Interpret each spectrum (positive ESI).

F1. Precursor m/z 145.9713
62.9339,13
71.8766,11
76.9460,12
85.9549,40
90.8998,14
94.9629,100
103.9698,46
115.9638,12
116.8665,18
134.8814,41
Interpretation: Likely inorganic or metal-containing ion. Estimated probability 0.80. Retention time: 4.4 min.

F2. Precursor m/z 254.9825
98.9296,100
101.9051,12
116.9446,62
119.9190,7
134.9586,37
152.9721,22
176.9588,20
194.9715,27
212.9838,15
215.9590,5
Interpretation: Likely inorganic or metal-containing ion. Estimated probability 0.80. Retention time: 4.5 min.

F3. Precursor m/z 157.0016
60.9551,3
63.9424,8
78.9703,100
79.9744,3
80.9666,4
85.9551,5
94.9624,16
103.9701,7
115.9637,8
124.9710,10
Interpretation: Likely inorganic or metal-containing ion. Estimated probability 0.80. Retention time: 4.6 min.

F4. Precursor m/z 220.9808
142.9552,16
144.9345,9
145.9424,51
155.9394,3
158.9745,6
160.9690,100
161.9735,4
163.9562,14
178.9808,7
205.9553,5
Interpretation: Likely inorganic or metal-containing ion. Estimated probability 0.80. Retention time: 4.7 min.

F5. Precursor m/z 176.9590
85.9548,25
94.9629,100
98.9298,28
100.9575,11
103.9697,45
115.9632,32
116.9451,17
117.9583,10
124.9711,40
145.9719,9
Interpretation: Likely inorganic or metal-containing ion. Estimated probability 0.80. Retention time: 4.8 min.

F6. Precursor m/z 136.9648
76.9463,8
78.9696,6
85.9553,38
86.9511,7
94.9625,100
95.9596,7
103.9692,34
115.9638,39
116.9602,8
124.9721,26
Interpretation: Likely inorganic or metal-containing ion. Estimated probability 0.80. Retention time: 5.0 min.

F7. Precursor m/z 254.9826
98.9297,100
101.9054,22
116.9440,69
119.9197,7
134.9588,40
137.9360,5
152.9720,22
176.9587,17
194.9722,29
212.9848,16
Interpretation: Likely inorganic or metal-containing ion. Estimated probability 0.80. Retention time: 5.0 min.

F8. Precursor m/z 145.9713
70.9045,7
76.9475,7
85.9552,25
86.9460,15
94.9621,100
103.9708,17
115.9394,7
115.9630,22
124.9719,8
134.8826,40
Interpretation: Likely inorganic or metal-containing ion. Estimated probability 0.80. Retention time: 5.1 min.

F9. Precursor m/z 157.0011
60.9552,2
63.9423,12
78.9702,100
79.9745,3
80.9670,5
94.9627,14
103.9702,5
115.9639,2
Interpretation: Likely inorganic or metal-containing ion. Estimated probability 0.80. Retention time: 5.2 min.

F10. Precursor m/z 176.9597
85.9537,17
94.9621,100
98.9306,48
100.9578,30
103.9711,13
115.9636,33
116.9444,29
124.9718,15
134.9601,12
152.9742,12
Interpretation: Likely inorganic or metal-containing ion. Estimated probability 0.80. Retention time: 5.2 min.

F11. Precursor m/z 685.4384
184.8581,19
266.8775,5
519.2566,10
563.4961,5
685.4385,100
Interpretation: Ion formula C42H63NaO4P+; adduct and structure open. Another ion of the same compound would help confirm this. Retention time: 6.3 min.

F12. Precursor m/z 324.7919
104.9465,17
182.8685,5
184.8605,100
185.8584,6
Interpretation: Likely inorganic or metal-containing ion. Estimated probability 0.80. Retention time: 6.7 min.

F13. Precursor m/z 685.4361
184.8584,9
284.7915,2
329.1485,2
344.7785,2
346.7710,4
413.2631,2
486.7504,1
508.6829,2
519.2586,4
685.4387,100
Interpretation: Tentative composition C42H63NaO4P+. Another ion of the same compound would help confirm this. Retention time: 6.8 min.

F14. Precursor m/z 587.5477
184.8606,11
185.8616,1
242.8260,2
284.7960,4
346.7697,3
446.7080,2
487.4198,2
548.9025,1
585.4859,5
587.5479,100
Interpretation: Likely inorganic or metal-containing ion. Estimated probability 0.65. Retention time: 7.1 min.

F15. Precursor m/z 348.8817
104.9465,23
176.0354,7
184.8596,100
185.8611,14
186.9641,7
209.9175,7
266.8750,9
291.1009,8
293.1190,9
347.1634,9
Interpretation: Likely inorganic or metal-containing ion. Estimated probability 0.80. Retention time: 7.3 min.

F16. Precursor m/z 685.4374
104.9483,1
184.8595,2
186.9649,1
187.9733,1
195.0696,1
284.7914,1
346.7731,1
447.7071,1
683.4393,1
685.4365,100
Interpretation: Tentative composition C42H63NaO4P+. Another ion of the same compound would help confirm this. Retention time: 7.3 min.

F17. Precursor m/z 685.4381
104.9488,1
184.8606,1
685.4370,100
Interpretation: Tentative composition C42H63NaO4P+. Another ion of the same compound would help confirm this. Retention time: 7.4 min.

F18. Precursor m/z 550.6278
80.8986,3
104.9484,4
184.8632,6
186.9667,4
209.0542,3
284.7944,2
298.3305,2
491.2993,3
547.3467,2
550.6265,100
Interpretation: Likely inorganic or metal-containing ion. This scan alone may not settle the call. Estimated probability 0.74. Retention time: 7.6 min.

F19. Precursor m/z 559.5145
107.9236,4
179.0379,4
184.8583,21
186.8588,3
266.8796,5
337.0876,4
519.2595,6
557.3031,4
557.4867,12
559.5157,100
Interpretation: Likely inorganic or metal-containing ion. This scan alone may not settle the call. Estimated probability 0.78. Retention time: 7.6 min.

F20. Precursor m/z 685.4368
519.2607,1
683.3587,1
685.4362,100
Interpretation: Tentatively Tris(2,4-di-tert-butylphenyl)phosphate, CC(C)(C)c1ccc(OP(=O)(Oc2ccc(C(C)(C)C)cc2C(C)(C)C)Oc2ccc(C(C)(C)C)cc2C(C)(C)C)c(C(C)(C)C)c1 (C42H63O4P, [M+Na]+). Another ion of the same compound would help confirm this. Estimated probability 0.67. Retention time: 7.9 min.

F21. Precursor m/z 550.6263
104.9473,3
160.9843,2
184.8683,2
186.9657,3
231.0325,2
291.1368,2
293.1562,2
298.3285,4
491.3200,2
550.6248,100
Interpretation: Likely inorganic or metal-containing ion. This scan alone may not settle the call. Estimated probability 0.67. Retention time: 8.0 min.

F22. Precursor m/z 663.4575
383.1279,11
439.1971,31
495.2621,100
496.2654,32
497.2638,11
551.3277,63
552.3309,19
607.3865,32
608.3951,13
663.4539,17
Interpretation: Ion formula C42H64O4P+; adduct and structure open. This scan alone may not settle the call. Retention time: 8.5 min.

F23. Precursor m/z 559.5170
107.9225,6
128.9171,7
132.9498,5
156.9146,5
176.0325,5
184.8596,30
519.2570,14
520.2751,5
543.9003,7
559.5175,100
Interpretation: Likely inorganic or metal-containing ion. Estimated probability 0.65. Retention time: 9.2 min.

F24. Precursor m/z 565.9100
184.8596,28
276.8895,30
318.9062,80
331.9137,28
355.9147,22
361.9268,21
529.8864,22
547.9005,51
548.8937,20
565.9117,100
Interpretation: Likely inorganic or metal-containing ion. Estimated probability 0.80. Retention time: 9.3 min.

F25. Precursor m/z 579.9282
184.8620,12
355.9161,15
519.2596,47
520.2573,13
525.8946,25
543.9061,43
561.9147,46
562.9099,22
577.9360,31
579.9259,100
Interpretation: Likely inorganic or metal-containing ion. Estimated probability 0.80. Retention time: 9.3 min.

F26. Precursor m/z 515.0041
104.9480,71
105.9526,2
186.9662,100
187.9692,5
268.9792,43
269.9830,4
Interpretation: Likely inorganic or metal-containing ion. Estimated probability 0.80. Retention time: 9.4 min.

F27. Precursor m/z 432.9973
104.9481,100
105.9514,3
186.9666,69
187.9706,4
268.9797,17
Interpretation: Likely inorganic or metal-containing ion. Estimated probability 0.80. Retention time: 9.4 min.

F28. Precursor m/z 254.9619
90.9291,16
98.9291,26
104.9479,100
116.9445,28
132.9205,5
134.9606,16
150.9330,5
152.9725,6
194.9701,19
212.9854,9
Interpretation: Likely inorganic or metal-containing ion. Estimated probability 0.80. Retention time: 9.5 min.

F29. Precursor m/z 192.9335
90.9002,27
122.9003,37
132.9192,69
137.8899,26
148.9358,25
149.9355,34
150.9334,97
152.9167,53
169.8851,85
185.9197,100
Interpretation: Likely inorganic or metal-containing ion. Estimated probability 0.80. Retention time: 9.5 min.

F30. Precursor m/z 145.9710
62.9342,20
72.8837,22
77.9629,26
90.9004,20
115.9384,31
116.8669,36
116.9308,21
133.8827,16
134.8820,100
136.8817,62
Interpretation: Likely inorganic or metal-containing ion. Estimated probability 0.80. Retention time: 9.5 min.

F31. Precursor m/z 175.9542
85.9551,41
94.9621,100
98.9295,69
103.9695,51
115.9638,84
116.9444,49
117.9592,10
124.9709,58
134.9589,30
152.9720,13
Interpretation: Likely inorganic or metal-containing ion. Estimated probability 0.80. Retention time: 9.6 min.

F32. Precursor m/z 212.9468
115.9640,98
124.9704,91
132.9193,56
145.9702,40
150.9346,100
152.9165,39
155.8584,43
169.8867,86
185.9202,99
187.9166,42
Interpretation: Likely inorganic or metal-containing ion. Estimated probability 0.80. Retention time: 9.6 min.

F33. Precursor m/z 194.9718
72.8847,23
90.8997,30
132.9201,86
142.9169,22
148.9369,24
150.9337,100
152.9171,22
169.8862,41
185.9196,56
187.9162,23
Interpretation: Likely inorganic or metal-containing ion. Estimated probability 0.80. Retention time: 9.6 min.

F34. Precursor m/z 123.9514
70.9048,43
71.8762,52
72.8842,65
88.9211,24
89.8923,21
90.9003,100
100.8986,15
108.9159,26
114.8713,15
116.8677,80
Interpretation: Likely inorganic or metal-containing ion. Estimated probability 0.80. Retention time: 9.7 min.

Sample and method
Organism: Bacteroides thetaiotaomicron
Acquired on: impact HD
Study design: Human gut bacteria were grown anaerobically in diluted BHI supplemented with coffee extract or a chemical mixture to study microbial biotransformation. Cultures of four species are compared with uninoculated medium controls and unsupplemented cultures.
Run details: treatment: no supplement (control); extract: 50% methanol-water; time: 48 h; strain: VPI-5482; setting: anaerobic; medium: diluted BHI
Dataset: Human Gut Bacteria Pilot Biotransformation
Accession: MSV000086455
